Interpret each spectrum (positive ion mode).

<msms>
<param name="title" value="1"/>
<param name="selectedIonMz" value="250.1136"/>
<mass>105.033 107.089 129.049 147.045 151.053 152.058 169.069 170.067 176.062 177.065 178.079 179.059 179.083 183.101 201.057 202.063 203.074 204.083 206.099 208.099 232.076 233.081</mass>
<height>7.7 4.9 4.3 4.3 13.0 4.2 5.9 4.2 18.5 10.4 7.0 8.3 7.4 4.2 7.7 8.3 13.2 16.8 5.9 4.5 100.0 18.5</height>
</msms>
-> Probably not a sample metabolite as such: calcium adduct ion, CaC12H20NO2+. (p = 0.71). Observed at 439 s.

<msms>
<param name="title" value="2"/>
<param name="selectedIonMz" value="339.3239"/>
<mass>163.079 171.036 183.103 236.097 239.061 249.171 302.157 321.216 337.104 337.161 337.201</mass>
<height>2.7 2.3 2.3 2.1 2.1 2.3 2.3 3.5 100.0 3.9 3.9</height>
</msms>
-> Tentative composition C22H43O2+. A better scan would help confirm this. Some main peaks are unassigned, so the spectrum may be mixed. Observed at 465 s.

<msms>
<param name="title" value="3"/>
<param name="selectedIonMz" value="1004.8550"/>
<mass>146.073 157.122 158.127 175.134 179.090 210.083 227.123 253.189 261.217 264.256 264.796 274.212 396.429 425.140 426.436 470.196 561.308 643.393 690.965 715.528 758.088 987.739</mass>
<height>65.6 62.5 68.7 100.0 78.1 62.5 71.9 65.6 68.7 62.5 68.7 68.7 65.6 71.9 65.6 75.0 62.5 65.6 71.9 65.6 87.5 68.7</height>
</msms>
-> Tentative composition C65H114NO6+. Observed at 469 s.

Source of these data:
Organism: Homo sapiens
Instrument: maXis
Study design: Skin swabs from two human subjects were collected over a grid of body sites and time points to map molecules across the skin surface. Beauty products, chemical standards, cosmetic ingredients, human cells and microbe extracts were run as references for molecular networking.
This injection: material: skin swab
Project: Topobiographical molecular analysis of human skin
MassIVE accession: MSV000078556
